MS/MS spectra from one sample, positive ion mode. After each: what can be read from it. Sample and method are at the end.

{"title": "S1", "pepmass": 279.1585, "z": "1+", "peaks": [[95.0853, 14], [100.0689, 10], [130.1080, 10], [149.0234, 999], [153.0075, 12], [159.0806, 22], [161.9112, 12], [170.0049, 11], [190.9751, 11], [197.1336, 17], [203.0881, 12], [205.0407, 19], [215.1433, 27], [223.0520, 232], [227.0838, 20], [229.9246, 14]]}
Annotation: Tentatively Dibutyl phthalate, CCCCOC(=O)c1ccccc1C(=O)OCCCC or a related isomer (C16H22O4, [M+H]+). Observed at 723 s.
Peaks:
  m/z 149.0234 C8H5O3+
Structure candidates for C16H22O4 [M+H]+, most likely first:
  0.59 Dibutyl phthalate, CCCCOC(=O)c1ccccc1C(=O)OCCCC
  0.09 Diisobutyl phthalate, CC(C)COC(=O)c1ccccc1C(=O)OCC(C)C
  0.04 Octyl hydrogen phthalate, CCCCCCCCOC(=O)c1ccccc1C(=O)O
  0.28 other

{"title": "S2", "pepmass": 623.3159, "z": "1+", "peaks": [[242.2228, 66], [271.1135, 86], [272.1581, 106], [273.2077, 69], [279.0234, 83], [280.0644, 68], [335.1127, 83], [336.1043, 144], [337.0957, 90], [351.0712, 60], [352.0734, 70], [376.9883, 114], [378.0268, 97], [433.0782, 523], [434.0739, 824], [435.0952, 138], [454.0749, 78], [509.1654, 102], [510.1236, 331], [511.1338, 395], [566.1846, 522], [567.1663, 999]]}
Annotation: Best ion formula, uncertain: C33H51O7P2+. The selected precursor is its M+2 isotope peak. Observed at 725 s.

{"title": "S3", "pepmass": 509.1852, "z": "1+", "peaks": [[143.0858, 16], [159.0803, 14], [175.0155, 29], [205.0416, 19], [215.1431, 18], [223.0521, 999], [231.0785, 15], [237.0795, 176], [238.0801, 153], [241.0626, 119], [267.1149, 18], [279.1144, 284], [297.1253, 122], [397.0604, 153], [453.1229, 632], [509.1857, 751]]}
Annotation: Likely metal adduct ion. Observed at 725 s.

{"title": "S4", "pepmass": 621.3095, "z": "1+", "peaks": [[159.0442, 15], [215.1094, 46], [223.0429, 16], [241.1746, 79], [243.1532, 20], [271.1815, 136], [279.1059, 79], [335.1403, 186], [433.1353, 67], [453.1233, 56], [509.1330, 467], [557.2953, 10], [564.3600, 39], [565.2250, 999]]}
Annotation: Composition C33H51O7P2+; not identified further. A better scan would help confirm this. Much of the strong signal is not assigned to this ion. Observed at 728 s.

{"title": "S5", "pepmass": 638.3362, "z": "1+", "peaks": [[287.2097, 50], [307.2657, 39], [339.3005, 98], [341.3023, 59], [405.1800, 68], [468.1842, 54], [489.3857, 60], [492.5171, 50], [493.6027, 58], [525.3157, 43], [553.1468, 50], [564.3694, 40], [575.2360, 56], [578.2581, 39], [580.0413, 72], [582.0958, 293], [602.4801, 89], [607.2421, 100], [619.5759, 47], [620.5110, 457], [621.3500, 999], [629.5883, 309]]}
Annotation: Best ion formula, uncertain: C33H54NO7P2+. Another ion of the same compound would help confirm this. Much of the strong signal is not assigned to this ion. Observed at 732 s.

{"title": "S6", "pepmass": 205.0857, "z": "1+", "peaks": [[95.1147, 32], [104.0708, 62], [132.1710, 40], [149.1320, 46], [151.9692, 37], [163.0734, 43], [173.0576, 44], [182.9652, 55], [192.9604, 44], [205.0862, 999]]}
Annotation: Best ion formula, uncertain: C12H13O3+. A better scan would help confirm this. Observed at 733 s.

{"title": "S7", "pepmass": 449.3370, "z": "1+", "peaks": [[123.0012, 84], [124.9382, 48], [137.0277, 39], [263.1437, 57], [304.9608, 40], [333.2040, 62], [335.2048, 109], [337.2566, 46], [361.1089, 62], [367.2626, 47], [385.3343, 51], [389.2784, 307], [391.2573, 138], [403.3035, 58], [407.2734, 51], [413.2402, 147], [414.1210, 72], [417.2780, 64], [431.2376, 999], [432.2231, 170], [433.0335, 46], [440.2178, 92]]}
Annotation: Best ion formula, uncertain: C26H45N2O4+. A better scan would help confirm this. Much of the strong signal is not assigned to this ion. Observed at 740 s.

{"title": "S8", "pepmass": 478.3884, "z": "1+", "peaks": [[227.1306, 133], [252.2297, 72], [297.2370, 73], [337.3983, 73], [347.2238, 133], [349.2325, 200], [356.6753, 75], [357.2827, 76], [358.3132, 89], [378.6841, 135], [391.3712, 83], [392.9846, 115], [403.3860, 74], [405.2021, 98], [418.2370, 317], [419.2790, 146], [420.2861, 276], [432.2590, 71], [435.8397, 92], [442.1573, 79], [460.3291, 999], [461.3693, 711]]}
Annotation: Best ion formula, uncertain: C29H52NO4+. A better scan would help confirm this. Much of the strong signal is not assigned to this ion. Observed at 754 s.

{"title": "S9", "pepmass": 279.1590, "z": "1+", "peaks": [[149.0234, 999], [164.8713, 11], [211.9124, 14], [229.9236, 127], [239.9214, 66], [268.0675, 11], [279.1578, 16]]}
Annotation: Ion C16H23O4+, likely [M+H]+ of C16H22O4; structure open. Class: Benzene and substituted derivatives. Observed at 756 s.
Peaks:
  m/z 149.0234 C8H5O3+
  m/z 279.1578 C16H23O4+ (precursor)
Structure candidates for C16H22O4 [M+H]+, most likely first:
  0.30 Dibutyl phthalate, CCCCOC(=O)c1ccccc1C(=O)OCCCC
  0.08 Diisobutyl phthalate, CC(C)COC(=O)c1ccccc1C(=O)OCC(C)C
  0.05 MEHP, CCCCC(CC)COC(=O)c1ccccc1C(=O)O
  0.05 Octyl hydrogen phthalate, CCCCCCCCOC(=O)c1ccccc1C(=O)O
  0.52 other

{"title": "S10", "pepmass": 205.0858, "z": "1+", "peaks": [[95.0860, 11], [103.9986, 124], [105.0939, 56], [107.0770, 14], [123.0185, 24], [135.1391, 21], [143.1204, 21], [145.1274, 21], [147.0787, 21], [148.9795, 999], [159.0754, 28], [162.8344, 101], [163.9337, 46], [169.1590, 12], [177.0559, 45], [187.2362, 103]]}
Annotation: Best ion formula, uncertain: C12H13O3+. A better scan would help confirm this. Much of the strong signal is not assigned to this ion. Observed at 758 s.

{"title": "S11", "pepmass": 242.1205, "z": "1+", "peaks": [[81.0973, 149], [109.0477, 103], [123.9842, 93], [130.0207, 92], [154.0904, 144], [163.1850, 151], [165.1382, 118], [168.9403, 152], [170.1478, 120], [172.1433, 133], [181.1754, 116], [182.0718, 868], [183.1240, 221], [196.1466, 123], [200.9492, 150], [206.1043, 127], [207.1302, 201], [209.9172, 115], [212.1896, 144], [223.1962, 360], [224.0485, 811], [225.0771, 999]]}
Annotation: Best ion formula, uncertain: C12H20NO2S+. A better scan would help confirm this. Much of the strong signal is not assigned to this ion. Observed at 760 s.

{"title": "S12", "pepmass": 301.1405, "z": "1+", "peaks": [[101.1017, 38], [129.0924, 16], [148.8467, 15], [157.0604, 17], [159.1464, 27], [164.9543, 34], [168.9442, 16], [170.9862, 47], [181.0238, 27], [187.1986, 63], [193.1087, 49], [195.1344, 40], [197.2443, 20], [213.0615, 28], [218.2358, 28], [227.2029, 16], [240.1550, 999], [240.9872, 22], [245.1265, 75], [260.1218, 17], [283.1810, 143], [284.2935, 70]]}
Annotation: Composition C16H22NaO4+; not identified further. Another ion of the same compound would help confirm this. Much of the strong signal is not assigned to this ion. Observed at 766 s.

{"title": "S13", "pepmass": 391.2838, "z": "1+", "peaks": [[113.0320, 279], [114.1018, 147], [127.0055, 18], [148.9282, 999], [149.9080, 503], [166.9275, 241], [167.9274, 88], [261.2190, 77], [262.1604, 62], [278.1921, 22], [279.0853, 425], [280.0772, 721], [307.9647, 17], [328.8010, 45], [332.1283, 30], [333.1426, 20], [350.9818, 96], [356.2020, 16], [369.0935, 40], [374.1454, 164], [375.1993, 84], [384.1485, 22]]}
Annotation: Best ion formula, uncertain: C24H39O4+. A better scan would help confirm this. Much of the strong signal is not assigned to this ion. Observed at 771 s.

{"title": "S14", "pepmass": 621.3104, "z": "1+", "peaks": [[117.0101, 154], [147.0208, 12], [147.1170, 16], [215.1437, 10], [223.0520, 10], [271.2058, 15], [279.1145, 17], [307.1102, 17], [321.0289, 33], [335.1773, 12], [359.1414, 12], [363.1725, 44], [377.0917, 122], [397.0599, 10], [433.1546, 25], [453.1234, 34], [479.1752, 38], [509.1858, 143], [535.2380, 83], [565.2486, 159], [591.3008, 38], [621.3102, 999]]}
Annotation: Ion C33H51O7P2+, likely [M+H]+ of C33H50O7P2; structure open. A better scan would help confirm this. Observed at 773 s.
Peaks:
  m/z 147.0208 C5H8O3P+
  m/z 147.1170 C11H15+
  m/z 215.1437 C15H19O+
  m/z 223.0520 C11H12O3P+
  m/z 271.2058 C19H27O+
  m/z 279.1145 C15H20O3P+
  m/z 307.1102 C16H20O4P+
  m/z 321.0289 C11H15O7P2+
  m/z 335.1773 C19H28O3P+
  m/z 359.1414 C20H24O4P+
  m/z 363.1725 C20H28O4P+
  m/z 377.0917 C15H23O7P2+
  m/z 397.0599 C17H19O7P2+
  m/z 433.1546 C19H31O7P2+
  m/z 453.1234 C21H27O7P2+
  m/z 479.1752 C24H33O6P2+
  m/z 509.1858 C25H35O7P2+
  m/z 535.2380 C28H41O6P2+ (loss of C5H10O)
  m/z 565.2486 C29H43O7P2+ (loss of C4H8)
  m/z 591.3008 C32H49O6P2+ (loss of CH2O)
  m/z 621.3102 C33H51O7P2+ (precursor)
Structure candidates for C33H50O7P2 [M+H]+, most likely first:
  0.29 CC(C)(C)c1ccc(OP2OCC3(CO2)COP(=O)(Oc2ccc(C(C)(C)C)cc2C(C)(C)C)OC3)c(C(C)(C)C)c1
  0.03 CC(C)(C)c1ccc(OP2(=O)OCC3(CO2)COP(=O)(c2ccc(C(C)(C)C)cc2C(C)(C)C)OC3)c(C(C)(C)C)c1 (in silico)
  0.68 other

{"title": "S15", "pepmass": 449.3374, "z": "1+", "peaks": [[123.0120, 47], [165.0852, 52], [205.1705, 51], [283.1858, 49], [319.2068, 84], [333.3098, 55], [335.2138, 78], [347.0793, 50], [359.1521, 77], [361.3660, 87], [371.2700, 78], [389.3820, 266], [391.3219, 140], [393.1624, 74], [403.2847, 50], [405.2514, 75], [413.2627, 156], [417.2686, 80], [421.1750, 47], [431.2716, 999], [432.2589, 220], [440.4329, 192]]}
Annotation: Best ion formula, uncertain: C26H45N2O4+. A better scan would help confirm this. Much of the strong signal is not assigned to this ion. Observed at 776 s.

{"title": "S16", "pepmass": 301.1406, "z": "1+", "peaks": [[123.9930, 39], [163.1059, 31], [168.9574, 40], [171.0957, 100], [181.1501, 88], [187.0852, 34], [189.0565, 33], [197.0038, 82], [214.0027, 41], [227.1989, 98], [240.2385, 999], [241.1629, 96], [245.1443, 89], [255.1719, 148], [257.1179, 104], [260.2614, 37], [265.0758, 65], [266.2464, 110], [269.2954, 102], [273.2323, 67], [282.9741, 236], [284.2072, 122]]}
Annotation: Composition C16H22NaO4+; not identified further. Another ion of the same compound would help confirm this. Much of the strong signal is not assigned to this ion. Observed at 793 s.

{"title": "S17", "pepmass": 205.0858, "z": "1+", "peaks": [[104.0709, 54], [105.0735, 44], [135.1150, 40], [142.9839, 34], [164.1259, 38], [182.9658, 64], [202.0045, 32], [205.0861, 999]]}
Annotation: Best ion formula, uncertain: C12H13O3+. A better scan would help confirm this. Observed at 794 s.

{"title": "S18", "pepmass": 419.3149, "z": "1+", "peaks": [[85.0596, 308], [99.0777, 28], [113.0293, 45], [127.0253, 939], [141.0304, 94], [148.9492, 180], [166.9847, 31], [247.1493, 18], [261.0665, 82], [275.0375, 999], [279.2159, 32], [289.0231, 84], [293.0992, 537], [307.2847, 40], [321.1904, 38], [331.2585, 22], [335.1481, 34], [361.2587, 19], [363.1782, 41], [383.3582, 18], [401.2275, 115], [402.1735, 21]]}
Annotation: Composition C26H43O4+; not identified further. A better scan would help confirm this. Much of the strong signal is not assigned to this ion. Observed at 796 s.

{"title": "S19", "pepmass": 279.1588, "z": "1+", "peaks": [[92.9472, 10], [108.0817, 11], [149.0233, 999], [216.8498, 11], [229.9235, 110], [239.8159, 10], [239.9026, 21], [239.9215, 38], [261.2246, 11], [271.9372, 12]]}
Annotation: Ion C16H23O4+, likely [M+H]+ of C16H22O4; structure open. Class: Benzene and substituted derivatives. Observed at 801 s.
Peaks:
  m/z 149.0233 C8H5O3+
Structure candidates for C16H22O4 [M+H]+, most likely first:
  0.30 Dibutyl phthalate, CCCCOC(=O)c1ccccc1C(=O)OCCCC
  0.08 Diisobutyl phthalate, CC(C)COC(=O)c1ccccc1C(=O)OCC(C)C
  0.05 MEHP, CCCCC(CC)COC(=O)c1ccccc1C(=O)O
  0.05 Octyl hydrogen phthalate, CCCCCCCCOC(=O)c1ccccc1C(=O)O
  0.52 other

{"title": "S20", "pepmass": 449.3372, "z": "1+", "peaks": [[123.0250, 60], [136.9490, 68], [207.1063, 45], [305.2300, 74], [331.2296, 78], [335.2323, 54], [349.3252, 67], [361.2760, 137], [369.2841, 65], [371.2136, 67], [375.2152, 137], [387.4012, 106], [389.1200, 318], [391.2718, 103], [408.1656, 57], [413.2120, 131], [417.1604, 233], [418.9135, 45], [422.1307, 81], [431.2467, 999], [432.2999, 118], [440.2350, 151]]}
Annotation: Best ion formula, uncertain: C26H45N2O4+. A better scan would help confirm this. Much of the strong signal is not assigned to this ion. Observed at 813 s.

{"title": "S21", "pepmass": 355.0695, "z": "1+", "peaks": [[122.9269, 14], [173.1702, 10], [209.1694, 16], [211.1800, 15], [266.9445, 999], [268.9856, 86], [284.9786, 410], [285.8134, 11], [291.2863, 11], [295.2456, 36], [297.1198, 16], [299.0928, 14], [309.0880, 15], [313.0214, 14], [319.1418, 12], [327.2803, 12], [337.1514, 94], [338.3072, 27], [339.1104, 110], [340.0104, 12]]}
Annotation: Likely inorganic or metal-containing ion. Observed at 817 s.

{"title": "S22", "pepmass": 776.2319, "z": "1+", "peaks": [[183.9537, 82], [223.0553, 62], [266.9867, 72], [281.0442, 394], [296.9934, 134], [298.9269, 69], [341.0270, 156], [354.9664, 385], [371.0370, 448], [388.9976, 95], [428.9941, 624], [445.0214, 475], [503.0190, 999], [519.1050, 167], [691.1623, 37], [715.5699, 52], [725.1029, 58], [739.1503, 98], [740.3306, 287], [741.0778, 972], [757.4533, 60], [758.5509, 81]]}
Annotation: Likely siloxane background ion. A better scan would help confirm this. Observed at 823 s.

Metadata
MS platform: LTQ Velos ETD
Sample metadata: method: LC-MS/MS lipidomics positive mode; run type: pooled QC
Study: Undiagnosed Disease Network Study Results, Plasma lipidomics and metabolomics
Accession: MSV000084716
